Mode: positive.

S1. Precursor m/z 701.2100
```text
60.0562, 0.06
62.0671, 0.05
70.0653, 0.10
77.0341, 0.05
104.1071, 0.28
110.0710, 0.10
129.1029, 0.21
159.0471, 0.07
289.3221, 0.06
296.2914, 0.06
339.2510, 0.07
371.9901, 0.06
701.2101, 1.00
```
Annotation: Fragments with one fitting formula: 110.0710 C5H8N3+, 104.1071 C5H14NO+, 70.0653 C4H8N+. Possible markers: 110.0710 (histidine immonium), 104.1071 (choline), 70.0653 (proline immonium). Formula: undetermined. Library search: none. Retention 0.3 min.

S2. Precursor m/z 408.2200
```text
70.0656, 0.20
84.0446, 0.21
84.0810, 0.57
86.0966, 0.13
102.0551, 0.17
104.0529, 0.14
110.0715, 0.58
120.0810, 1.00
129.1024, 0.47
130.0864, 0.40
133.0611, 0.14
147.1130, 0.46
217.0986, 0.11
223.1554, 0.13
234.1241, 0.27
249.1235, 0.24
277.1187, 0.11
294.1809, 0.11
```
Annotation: Fragments with one fitting formula: 147.1130 C6H15N2O2+, 130.0864 C6H12NO2+, 120.0810 C8H10N+, 110.0715 C5H8N3+, 102.0551 C4H8NO2+, 86.0966 C5H12N+, 84.0810 C5H10N+, 84.0446 C4H6NO+, 70.0656 C4H8N+. Possible markers: 120.0810 (phenylalanine immonium), 110.0715 (histidine immonium), 84.0810 (lysine or pipecolate immonium). Formula: undetermined. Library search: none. Retention 0.4 min.

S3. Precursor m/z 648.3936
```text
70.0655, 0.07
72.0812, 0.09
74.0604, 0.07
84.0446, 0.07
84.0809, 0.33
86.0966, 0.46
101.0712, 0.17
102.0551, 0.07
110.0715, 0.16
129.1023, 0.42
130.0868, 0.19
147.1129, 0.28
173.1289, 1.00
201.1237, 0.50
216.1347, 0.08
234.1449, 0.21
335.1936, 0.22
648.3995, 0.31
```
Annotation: Tentatively CC(C)CC(N)C(=O)NC(CC(C)C)C(=O)NC(C(=O)NC(CO)C(=O)NC(CO)C(=O)NC(CCCCN)C(=O)O)C(C)O or a related isomer (C28H53N7O10, [M+H]+). Retention 0.6 min.
Peak assignments: 70.0655: C4H8N+ | 72.0812: C4H10N+ | 74.0604: C3H8NO+ | 84.0446: C4H6NO+ | 84.0809: C5H10N+ | 86.0966: C5H12N+ | 101.0712: C4H9N2O+ | 102.0551: C4H8NO2+ | 110.0715: C5H8N3+ | 130.0868: C6H12NO2+ | 147.1129: C6H15N2O2+ | 173.1289: C8H17N2O2+ | 201.1237: C9H17N2O3+ | 216.1347: C9H18N3O3+ | 234.1449: C9H20N3O4+ | 335.1936: C13H27N4O6+ | 648.3995: C28H54N7O10+ (precursor)

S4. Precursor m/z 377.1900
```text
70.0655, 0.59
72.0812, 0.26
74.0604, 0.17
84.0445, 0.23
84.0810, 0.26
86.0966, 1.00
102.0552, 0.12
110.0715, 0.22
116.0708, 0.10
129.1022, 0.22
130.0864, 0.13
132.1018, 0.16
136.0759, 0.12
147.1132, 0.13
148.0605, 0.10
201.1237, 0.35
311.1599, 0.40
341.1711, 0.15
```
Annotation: Fragments with one fitting formula: 147.1132 C6H15N2O2+, 136.0759 C8H10NO+, 130.0864 C6H12NO2+, 116.0708 C5H10NO2+, 110.0715 C5H8N3+, 102.0552 C4H8NO2+, 86.0966 C5H12N+, 84.0810 C5H10N+, 84.0445 C4H6NO+, 74.0604 C3H8NO+, 72.0812 C4H10N+, 70.0655 C4H8N+. Possible markers: 110.0715 (histidine immonium), 86.0966 (leucine or isoleucine immonium), 84.0810 (lysine or pipecolate immonium). Formula: undetermined. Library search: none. Retention 0.6 min.

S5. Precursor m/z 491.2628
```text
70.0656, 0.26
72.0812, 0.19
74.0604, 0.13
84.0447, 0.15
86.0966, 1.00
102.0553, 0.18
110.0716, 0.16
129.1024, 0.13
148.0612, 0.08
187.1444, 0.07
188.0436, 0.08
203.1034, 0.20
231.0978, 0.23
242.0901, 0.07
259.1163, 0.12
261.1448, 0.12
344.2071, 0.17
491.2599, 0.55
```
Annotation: Fragments with one fitting formula: 110.0716 C5H8N3+, 102.0553 C4H8NO2+, 86.0966 C5H12N+, 84.0447 C4H6NO+, 74.0604 C3H8NO+, 72.0812 C4H10N+, 70.0656 C4H8N+. Possible markers: 110.0716 (histidine immonium), 86.0966 (leucine or isoleucine immonium), 84.0447 (glutamate or glutamine fragment). Formula: undetermined. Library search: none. Retention 0.7 min.

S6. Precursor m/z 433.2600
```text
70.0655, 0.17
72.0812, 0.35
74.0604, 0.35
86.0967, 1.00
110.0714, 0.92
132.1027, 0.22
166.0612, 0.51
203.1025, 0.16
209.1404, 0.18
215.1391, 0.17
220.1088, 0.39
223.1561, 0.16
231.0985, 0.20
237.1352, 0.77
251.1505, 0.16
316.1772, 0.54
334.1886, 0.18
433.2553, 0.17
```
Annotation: Fragments with one fitting formula: 132.1027 C6H14NO2+, 110.0714 C5H8N3+, 86.0967 C5H12N+, 74.0604 C3H8NO+, 72.0812 C4H10N+, 70.0655 C4H8N+. Possible markers: 110.0714 (histidine immonium), 70.0655 (proline immonium). Formula: undetermined. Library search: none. Retention 0.9 min.

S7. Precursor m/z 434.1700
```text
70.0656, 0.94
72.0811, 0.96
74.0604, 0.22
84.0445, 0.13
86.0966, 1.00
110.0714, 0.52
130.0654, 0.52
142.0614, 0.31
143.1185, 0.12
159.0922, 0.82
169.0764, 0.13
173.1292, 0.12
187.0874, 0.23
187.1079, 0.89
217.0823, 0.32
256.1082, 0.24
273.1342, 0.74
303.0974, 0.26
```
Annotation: Fragments with one fitting formula: 173.1292 C8H17N2O2+, 159.0922 C10H11N2+, 143.1185 C7H15N2O+, 142.0614 C5H8N3O2+, 130.0654 C9H8N+, 110.0714 C5H8N3+, 86.0966 C5H12N+, 84.0445 C4H6NO+, 74.0604 C3H8NO+, 72.0811 C4H10N+, 70.0656 C4H8N+. Possible markers: 159.0922 (tryptophan immonium), 130.0654 (indole methylene), 110.0714 (histidine immonium). Formula: undetermined. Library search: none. Retention 1.1 min.

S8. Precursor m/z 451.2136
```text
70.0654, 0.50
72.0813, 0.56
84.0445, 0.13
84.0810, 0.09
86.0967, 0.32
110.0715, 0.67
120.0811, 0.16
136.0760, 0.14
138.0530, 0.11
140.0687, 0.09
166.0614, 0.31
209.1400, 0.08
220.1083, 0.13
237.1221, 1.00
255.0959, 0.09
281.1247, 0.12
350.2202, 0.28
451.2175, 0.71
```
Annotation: Fragments with one fitting formula: 136.0760 C8H10NO+, 120.0811 C8H10N+, 110.0715 C5H8N3+, 86.0967 C5H12N+, 84.0810 C5H10N+, 84.0445 C4H6NO+, 72.0813 C4H10N+, 70.0654 C4H8N+. Possible markers: 120.0811 (phenylalanine immonium), 110.0715 (histidine immonium), 86.0967 (leucine or isoleucine immonium). Formula: undetermined. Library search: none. Retention 1.2 min.

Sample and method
Sample origin: Mus musculus
Mass spectrometer: Q Exactive
Preparation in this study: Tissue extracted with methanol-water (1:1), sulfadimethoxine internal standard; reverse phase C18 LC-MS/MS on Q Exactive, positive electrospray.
Material: caecum
Method: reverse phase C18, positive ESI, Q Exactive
Extract: methanol-water (1:1)
Study: ABX 3D Mouse Plates 1-16
